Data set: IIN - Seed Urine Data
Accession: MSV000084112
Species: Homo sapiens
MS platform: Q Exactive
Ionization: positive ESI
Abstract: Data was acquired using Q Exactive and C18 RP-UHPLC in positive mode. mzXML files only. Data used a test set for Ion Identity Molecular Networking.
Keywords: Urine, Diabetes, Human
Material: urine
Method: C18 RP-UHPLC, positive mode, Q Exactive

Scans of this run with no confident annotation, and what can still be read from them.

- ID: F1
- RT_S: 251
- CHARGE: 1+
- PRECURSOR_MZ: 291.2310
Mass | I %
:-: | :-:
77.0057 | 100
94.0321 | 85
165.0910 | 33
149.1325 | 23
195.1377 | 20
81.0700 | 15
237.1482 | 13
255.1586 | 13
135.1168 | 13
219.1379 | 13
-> Likely formula C19H30O2 ([M+H]+, ion C19H31O2+). Much of the strong signal is not assigned to this ion.

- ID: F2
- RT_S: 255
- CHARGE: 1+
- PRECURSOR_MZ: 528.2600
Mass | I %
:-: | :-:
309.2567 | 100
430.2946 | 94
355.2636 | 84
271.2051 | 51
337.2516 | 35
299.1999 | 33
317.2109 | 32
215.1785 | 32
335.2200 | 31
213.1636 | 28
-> Likely formula C26H41NO8S ([M+H]+, ion C26H42NO8S+). Likely class: Steroids and steroid derivatives.
Possible structures for C26H41NO8S [M+H]+ (probability): CC(CCC(=O)NCC(=O)O)C1CCC2C3CCC4CC(OS(=O)(=O)O)CCC4(C)C3CC(=O)C12C (in silico), p=12%; none of these, p=88%
Annotated peaks: 430.2946 C26H40NO4+ (H2O4S lost); 355.2636 C24H35O2+ (C2H7NO6S lost); 337.2516 C24H33O+ (C2H9NO7S lost); 317.2109 C20H29O3+; 309.2567 C23H33+; 299.1999 C20H27O2+; 271.2051 C19H27O+; 215.1785 C16H23+; 213.1636 C16H21+

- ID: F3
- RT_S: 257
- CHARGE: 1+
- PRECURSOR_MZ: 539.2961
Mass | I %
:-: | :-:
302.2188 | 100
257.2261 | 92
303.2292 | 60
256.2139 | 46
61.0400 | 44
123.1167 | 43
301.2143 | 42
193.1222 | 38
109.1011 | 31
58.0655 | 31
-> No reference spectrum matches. Formula: undetermined. Small ions: 123.1167 C9H15+, 109.1011 C8H13+, 58.0655 C3H8N+.

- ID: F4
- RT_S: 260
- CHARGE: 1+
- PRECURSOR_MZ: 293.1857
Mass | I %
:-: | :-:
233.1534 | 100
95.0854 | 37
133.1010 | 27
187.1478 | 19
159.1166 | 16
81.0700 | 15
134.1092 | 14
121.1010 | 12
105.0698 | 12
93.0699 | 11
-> Best ion formula, uncertain: C16H25N2O3+.
Annotated peaks: 233.1534 C15H21O2+ (CH4N2O lost); 187.1478 C14H19+ (C2H6N2O3 lost); 159.1166 C12H15+ (C4H10N2O3 lost); 134.1092 C10H14+•; 133.1010 C10H13+ (C6H12N2O3 lost); 121.1010 C9H13+ (C7H12N2O3 lost); 105.0698 C8H9+ (C8H16N2O3 lost); 95.0854 C7H11+ (C9H14N2O3 lost); 93.0699 C7H9+; 81.0700 C6H9+

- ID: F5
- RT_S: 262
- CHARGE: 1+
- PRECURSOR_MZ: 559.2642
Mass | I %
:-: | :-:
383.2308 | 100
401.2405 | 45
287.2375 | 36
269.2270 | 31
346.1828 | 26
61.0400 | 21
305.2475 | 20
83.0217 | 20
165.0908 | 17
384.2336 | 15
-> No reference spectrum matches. Formula: undetermined.

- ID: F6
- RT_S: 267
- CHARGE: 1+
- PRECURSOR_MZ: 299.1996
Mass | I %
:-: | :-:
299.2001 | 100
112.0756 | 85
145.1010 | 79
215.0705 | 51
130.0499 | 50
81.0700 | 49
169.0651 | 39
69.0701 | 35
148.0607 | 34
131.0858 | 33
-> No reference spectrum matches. Formula: undetermined. Small ions: 145.1010 C11H13+, 131.0858 C10H11+, 81.0700 C6H9+, 69.0701 C5H9+.

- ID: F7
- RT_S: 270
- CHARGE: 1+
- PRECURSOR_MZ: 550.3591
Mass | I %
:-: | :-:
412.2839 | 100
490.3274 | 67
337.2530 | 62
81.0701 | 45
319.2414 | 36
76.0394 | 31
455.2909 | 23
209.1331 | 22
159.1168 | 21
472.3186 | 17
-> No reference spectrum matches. Formula: undetermined. Small ions: 159.1168 C12H15+, 81.0701 C6H9+, 76.0394 C2H6NO2+.

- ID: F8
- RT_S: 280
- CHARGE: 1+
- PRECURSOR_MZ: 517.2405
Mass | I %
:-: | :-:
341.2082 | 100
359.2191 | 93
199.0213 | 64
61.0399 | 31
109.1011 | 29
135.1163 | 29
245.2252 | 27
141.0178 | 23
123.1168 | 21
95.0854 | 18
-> Likely formula C26H38O9 ([M+Na]+, ion C26H38NaO9+).
Annotated peaks: 359.2191 C20H32NaO4+ (C6H6O5 lost); 341.2082 C20H30NaO3+ (C6H8O6 lost); 199.0213 C6H8NaO6+; 141.0178 C6H5O4+; 135.1163 C10H15+; 123.1168 C9H15+; 109.1011 C8H13+; 95.0854 C7H11+

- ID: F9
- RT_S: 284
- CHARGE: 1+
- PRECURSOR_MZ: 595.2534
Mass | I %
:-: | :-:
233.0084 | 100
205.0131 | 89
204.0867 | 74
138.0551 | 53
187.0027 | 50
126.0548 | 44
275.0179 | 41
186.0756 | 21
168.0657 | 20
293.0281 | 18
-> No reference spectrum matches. Formula: undetermined. Small ions: 168.0657 C8H10NO3+, 138.0551 C7H8NO2+, 126.0548 C6H8NO2+.

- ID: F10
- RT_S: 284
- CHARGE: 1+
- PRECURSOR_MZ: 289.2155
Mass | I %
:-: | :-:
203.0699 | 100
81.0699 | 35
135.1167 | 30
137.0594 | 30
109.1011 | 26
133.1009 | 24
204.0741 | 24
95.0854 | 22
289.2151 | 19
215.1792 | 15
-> The ion is C19H29O2+.
Annotated peaks: 289.2151 precursor; 215.1792 C16H23+ (C3H6O2 lost); 137.0594 C8H9O2+ (C11H20 lost); 135.1167 C10H15+ (C9H14O2 lost); 133.1009 C10H13+ (C9H16O2 lost); 109.1011 C8H13+ (C11H16O2 lost); 95.0854 C7H11+ (C12H18O2 lost); 81.0699 C6H9+

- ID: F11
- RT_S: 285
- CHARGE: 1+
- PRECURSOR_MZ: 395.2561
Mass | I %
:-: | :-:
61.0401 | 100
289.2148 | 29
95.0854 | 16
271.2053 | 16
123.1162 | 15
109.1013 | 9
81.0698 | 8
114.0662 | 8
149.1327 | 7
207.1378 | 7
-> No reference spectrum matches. Formula: undetermined. Small ions: 149.1327 C11H17+, 123.1162 C9H15+, 114.0662 C4H8N3O+, 109.1013 C8H13+, 95.0854 C7H11+, 81.0698 C6H9+.

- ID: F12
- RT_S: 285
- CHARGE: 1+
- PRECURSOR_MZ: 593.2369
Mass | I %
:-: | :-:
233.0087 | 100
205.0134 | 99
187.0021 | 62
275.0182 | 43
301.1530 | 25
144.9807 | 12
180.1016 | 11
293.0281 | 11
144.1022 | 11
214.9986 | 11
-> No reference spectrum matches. Formula: undetermined. Small ions: 144.1022 C7H14NO2+.

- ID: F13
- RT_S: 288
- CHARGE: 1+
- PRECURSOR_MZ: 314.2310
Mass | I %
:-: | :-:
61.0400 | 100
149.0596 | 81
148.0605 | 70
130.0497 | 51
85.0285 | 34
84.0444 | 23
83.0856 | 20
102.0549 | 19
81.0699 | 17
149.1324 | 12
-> Best ion formula, uncertain: C17H32NO4+. A better scan would help confirm this.
Annotated peaks: 149.1324 C11H17+ (C6H15NO4 lost); 149.0596 C9H9O2+ (C8H23NO2 lost); 148.0605 C5H10NO4+ (C12H22 lost); 130.0497 C5H8NO3+ (C12H24O lost); 102.0549 C4H8NO2+; 85.0285 C4H5O2+; 84.0444 C4H6NO+; 83.0856 C6H11+; 81.0699 C6H9+

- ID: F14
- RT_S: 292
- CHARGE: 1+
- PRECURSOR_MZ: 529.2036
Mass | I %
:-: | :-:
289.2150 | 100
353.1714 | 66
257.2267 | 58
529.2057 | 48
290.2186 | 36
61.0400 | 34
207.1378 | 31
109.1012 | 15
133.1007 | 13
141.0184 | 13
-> Best ion formula, uncertain: C26H34NaO10+.
Annotated peaks: 529.2057 precursor; 353.1714 C20H26NaO4+ (C6H8O6 lost); 289.2150 C19H29O2+; 257.2267 C19H29+; 207.1378 C13H19O2+; 141.0184 C6H5O4+; 133.1007 C10H13+; 109.1012 C8H13+

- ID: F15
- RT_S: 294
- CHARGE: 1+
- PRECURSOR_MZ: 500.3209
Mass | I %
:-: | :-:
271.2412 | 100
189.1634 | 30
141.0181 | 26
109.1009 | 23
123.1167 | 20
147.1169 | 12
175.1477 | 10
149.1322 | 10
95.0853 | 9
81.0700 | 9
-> Likely formula C26H42O8 ([M+NH4]+, ion C26H46NO8+).
Annotated peaks: 271.2412 C20H31+; 189.1634 C14H21+; 175.1477 C13H19+; 149.1322 C11H17+; 147.1169 C11H15+; 141.0181 C6H5O4+; 123.1167 C9H15+; 109.1009 C8H13+; 95.0853 C7H11+; 81.0700 C6H9+

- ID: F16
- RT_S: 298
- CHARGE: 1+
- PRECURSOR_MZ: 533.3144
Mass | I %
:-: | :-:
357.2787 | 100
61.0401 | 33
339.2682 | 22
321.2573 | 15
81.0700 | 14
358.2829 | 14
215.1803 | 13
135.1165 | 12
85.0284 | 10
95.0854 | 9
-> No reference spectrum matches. Formula: undetermined. Small ions: 135.1165 C10H15+, 95.0854 C7H11+, 85.0284 C4H5O2+, 81.0700 C6H9+.

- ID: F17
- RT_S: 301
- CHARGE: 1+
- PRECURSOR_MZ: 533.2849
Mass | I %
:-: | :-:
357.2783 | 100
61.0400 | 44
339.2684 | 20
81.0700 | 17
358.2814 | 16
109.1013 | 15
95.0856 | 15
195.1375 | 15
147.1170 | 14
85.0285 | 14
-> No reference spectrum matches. Formula candidates: C28H41N2O8+, score 0.55. Assuming C28H41N2O8+: main product ions: 357.2783 C24H37O2+, 339.2684 C24H35O+, 195.1375 C12H19O2+, 147.1170 C11H15+, 109.1013 C8H13+, 95.0856 C7H11+, 85.0285 C4H5O2+, 81.0700 C6H9+.

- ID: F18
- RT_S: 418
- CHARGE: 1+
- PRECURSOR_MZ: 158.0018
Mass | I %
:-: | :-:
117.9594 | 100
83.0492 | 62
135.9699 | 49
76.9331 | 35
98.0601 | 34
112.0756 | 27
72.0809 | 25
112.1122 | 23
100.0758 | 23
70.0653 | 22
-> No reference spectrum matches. Formula: undetermined.

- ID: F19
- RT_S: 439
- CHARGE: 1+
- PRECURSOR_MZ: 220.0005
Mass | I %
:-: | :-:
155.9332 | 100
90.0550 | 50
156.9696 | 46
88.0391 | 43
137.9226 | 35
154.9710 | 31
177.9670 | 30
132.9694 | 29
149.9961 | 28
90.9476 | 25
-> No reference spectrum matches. Formula: undetermined. Small ions: 88.0391 C3H6NO2+.

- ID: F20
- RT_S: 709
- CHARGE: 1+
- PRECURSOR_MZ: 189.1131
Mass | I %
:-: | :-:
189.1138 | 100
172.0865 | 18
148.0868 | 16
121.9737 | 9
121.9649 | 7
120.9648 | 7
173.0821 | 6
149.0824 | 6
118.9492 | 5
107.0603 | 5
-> The ion is C10H13N4+. A better scan would help confirm this.
Annotated peaks: 189.1138 precursor; 173.0821 C9H9N4+ (CH4 lost); 172.0865 C10H10N3+ (NH3 lost); 149.0824 C7H9N4+ (C3H4 lost); 148.0868 C8H10N3+ (C2H3N lost); 107.0603 C6H7N2+ (C4H6N2 lost)

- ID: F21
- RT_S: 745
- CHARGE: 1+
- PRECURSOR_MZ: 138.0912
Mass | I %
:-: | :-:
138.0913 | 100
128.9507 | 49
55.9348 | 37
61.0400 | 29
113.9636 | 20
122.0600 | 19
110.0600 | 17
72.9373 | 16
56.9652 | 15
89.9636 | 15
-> Best ion formula, uncertain: C8H12NO+. Much of the strong signal is not assigned to this ion.
